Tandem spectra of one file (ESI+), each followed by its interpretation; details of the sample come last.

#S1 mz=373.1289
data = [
    (271.074, 4, "C19H11O2+"),
    (308.900, 4),
    (314.089, 5),
    (327.160, 6),
    (329.880, 6),
    (343.084, 36, "C18H15O7+ (C2H6 lost)"),
    (344.081, 6),
    (358.102, 6),
    (360.078, 5),
    (373.129, 100, "C20H21O7+ precursor")
]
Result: Tentatively Tangeritin, COc1ccc(-c2cc(=O)c3c(OC)c(OC)c(OC)c(OC)c3o2)cc1 or a related isomer (C20H20O7, [M+H]+). (p = 0.55). Eluted at 343 s.
Possible structures for C20H20O7 [M+H]+ (probability): Tangeritin, COc1ccc(-c2cc(=O)c3c(OC)c(OC)c(OC)c(OC)c3o2)cc1, p=0.34; Auranetin, COc1ccc(-c2oc3c(OC)c(OC)c(OC)cc3c(=O)c2OC)cc1, p=0.04; something else, p=0.62

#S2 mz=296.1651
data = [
    (90.977, 10),
    (105.043, 19),
    (131.050, 89, "C9H7O+"),
    (135.080, 100, "C9H11O+"),
    (136.085, 17),
    (211.078, 12),
    (226.959, 14),
    (285.062, 12),
    (292.057, 13),
    (296.162, 62, "C19H22NO2+ precursor")
]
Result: Best ion formula, uncertain: C19H22NO2+. (p = 0.78). Eluted at 343 s.

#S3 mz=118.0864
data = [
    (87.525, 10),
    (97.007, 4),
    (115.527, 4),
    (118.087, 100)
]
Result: Best ion formula, uncertain: C5H12NO2+. A better scan would help confirm this. Eluted at 344 s.

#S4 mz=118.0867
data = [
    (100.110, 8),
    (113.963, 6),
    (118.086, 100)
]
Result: Best ion formula, uncertain: C5H12NO2+. A better scan would help confirm this. Eluted at 345 s.

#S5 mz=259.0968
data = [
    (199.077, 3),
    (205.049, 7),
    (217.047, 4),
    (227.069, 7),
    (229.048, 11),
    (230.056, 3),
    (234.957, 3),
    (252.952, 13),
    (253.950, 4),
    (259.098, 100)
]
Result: Composition C15H15O4+; not identified further. Eluted at 355 s.

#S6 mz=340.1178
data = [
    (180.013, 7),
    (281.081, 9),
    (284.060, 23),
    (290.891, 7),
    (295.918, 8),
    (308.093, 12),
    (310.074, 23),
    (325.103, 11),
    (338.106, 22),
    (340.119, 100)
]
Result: Best ion formula, uncertain: C19H18NO5+. Eluted at 355 s.

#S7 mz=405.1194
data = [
    (317.034, 4),
    (332.052, 5),
    (347.079, 13, "C17H15O8+ (C3H6O lost)"),
    (348.076, 3),
    (357.058, 7, "C18H13O8+ (C2H8O lost)"),
    (375.070, 18, "C18H15O9+ (C2H6 lost)"),
    (376.074, 4),
    (389.085, 3, "C19H17O9+ (CH4 lost)"),
    (390.098, 6),
    (405.118, 100, "C20H21O9+ precursor")
]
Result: Ion C20H21O9+, likely [M+H]+ of C20H20O9; structure open. A better scan would help confirm this. (p = 0.77). Eluted at 356 s.
Possible structures for C20H20O9 [M+H]+ (probability): 5,4'-Dihydroxy-3,6,7,8,3'-pentamethoxyflavone, COc1cc(-c2oc3c(OC)c(OC)c(OC)c(O)c3c(=O)c2OC)ccc1O, p=0.11; COc1ccc(-c2oc3c(OC)c(OC)c(O)c(O)c3c(=O)c2OC)cc1OC, p=0.07; 5,3'-dihydroxy-3,6,7,8,4'-pentamethoxyflavone, COc1ccc(-c2oc3c(OC)c(OC)c(OC)c(O)c3c(=O)c2OC)cc1O, p=0.06; COc1cc(-c2oc3c(OC)c(OC)c(O)c(OC)c3c(=O)c2OC)ccc1O, p=0.03; 3,5-dihydroxy-6,7,8,3',4'-pentamethoxyflavone, COc1ccc(-c2oc3c(OC)c(OC)c(OC)c(O)c3c(=O)c2O)cc1OC, p=0.03; something else, p=0.70

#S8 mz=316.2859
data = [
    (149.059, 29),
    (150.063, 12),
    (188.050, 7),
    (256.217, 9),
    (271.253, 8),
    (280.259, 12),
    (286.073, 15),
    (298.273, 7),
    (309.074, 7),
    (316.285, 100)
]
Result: Best ion formula, uncertain: C18H38NO3+. Eluted at 361 s.

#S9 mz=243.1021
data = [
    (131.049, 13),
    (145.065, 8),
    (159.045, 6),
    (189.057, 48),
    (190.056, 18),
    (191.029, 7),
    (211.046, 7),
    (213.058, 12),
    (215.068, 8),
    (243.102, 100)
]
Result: Composition C15H15O3+; not identified further. Eluted at 364 s.

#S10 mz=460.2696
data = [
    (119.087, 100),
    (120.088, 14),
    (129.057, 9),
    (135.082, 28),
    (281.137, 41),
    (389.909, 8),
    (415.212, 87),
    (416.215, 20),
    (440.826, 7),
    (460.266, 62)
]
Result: Neutral losses: C2H7N to 415.212. No confident formula. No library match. Eluted at 364 s.

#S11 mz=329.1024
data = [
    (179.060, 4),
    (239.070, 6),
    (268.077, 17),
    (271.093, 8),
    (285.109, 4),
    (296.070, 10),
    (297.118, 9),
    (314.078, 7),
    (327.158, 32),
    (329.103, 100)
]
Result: Best ion formula, uncertain: C18H17O6+. Eluted at 364 s.

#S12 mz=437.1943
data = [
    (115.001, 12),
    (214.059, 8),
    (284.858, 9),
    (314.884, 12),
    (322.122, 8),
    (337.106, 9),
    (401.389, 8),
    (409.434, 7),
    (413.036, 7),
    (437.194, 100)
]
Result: Best ion formula, uncertain: C24H30NaO6+. This ion alone may not settle the call. Eluted at 367 s.

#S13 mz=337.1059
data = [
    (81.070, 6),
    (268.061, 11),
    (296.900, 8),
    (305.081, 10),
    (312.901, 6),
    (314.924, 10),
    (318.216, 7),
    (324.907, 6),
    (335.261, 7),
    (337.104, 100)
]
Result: Neutral losses: CH4O to 305.081. By mass alone: 81.070 C6H9+. No confident formula. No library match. Eluted at 369 s.

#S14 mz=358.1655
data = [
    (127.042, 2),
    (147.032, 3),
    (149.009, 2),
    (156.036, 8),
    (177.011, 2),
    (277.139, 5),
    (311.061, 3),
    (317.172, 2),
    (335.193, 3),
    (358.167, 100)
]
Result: Best ion formula, uncertain: C20H24NO5+. A better scan would help confirm this. Eluted at 373 s.

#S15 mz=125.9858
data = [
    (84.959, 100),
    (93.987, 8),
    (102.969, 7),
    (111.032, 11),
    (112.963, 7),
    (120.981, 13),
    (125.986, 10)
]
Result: Reads as calcium adduct ion (CaC3H4NO2+). (p = 0.89). Eluted at 373 s.

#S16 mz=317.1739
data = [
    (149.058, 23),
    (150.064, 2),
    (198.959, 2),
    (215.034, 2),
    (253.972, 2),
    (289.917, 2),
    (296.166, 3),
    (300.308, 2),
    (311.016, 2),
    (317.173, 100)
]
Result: Best ion formula, uncertain: C17H26NaO4+. A better scan would help confirm this. (p = 0.80). Eluted at 376 s.
Possible structures for C17H26O4 [M+Na]+ (probability): Embelin, CCCCCCCCCCCC1=C(O)C(=O)C=C(O)C1=O, p=0.11; something else, p=0.89

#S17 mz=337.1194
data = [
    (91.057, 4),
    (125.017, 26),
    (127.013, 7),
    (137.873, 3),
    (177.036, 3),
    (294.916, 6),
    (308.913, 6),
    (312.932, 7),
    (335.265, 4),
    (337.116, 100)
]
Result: No confident formula. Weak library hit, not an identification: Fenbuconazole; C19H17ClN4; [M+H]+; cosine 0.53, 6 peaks. Eluted at 376 s.

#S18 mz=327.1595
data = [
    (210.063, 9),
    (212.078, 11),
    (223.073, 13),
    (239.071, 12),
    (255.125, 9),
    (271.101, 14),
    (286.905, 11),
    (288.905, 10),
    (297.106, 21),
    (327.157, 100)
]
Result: Best ion formula, uncertain: C20H23O4+. A better scan would help confirm this. Eluted at 378 s.

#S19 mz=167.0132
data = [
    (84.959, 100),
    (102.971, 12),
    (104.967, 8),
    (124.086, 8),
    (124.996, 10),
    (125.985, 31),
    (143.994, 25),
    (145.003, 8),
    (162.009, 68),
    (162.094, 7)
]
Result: Reads as inorganic or metal-containing ion. (p = 0.80). Eluted at 387 s.

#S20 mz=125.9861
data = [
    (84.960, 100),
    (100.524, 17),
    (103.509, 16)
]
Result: Reads as calcium adduct ion (CaC3H4NO2+). A better scan would help confirm this. (p = 0.87). Eluted at 390 s.

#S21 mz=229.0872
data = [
    (131.051, 2),
    (159.045, 5, "C10H7O2+ (C4H6O lost)"),
    (173.055, 4),
    (175.039, 13, "C10H7O3+ (C4H6 lost)"),
    (176.043, 5),
    (187.040, 6, "C11H7O3+ (C3H6 lost)"),
    (211.098, 2),
    (213.051, 3),
    (214.072, 3),
    (229.087, 100, "C14H13O3+ precursor")
]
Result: Best ion formula, uncertain: C14H13O3+. (p = 0.84). Eluted at 391 s.

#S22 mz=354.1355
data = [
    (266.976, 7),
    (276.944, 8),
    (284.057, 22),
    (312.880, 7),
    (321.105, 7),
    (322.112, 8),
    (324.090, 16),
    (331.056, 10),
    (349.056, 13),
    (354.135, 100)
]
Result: Composition C20H20NO5+; not identified further. A better scan would help confirm this. Eluted at 395 s.

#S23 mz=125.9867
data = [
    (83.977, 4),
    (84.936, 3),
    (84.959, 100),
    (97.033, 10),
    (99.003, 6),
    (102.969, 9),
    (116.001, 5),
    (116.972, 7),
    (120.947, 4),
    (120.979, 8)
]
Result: Reads as inorganic or metal-containing ion. (p = 0.80). Eluted at 396 s.

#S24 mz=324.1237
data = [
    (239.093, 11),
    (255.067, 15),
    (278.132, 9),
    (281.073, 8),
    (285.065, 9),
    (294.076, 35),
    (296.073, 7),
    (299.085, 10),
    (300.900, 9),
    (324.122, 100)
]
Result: Best ion formula, uncertain: C19H18NO4+. Eluted at 399 s.

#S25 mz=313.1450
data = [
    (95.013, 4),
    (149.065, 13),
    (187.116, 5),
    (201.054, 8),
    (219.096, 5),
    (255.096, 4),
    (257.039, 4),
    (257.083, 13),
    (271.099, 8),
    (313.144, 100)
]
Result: Best ion formula, uncertain: C19H21O4+. Eluted at 407 s.

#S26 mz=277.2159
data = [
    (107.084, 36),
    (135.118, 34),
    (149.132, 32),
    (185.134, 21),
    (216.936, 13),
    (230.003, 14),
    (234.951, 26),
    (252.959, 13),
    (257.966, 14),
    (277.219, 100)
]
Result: By mass alone: 135.118 C10H15+. No confident formula. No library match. Eluted at 407 s.

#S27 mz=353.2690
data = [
    (109.099, 10),
    (123.117, 18, "C9H15+"),
    (131.088, 10),
    (133.100, 13, "C10H13+"),
    (163.149, 11, "C12H19+"),
    (173.133, 10, "C13H17+"),
    (243.215, 20),
    (261.223, 100, "C18H29O+ (C3H8O3 lost)"),
    (335.254, 21),
    (353.269, 78, "C21H37O4+ precursor")
]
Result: A weak lead: MG 18:3, C21H36O4, [M+H]+. (p = 0.55). Eluted at 411 s.

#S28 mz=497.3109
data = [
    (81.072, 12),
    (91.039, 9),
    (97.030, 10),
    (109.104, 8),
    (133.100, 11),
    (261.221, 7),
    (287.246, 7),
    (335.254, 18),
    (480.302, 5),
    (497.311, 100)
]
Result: Composition C27H45O8+; not identified further. A better scan would help confirm this. Eluted at 412 s.

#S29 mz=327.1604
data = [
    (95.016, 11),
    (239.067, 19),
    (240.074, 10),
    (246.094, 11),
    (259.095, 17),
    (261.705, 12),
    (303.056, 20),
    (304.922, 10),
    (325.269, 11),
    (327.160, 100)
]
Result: Composition C20H23O4+; not identified further. A better scan would help confirm this. Eluted at 418 s.

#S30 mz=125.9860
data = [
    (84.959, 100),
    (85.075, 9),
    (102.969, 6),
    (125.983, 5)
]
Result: Reads as calcium adduct ion (CaC3H4NO2+). A better scan would help confirm this. (p = 0.84). Eluted at 430 s.

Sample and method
Sample origin: Citrus sinensis
Mass spectrometer: maXis 4G
Preparation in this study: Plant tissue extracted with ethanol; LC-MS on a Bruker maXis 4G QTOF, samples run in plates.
This injection: material: Leaf; strain: Hamlin; hlb disease rating: 3; genotype: rootstock: Swingle
Study: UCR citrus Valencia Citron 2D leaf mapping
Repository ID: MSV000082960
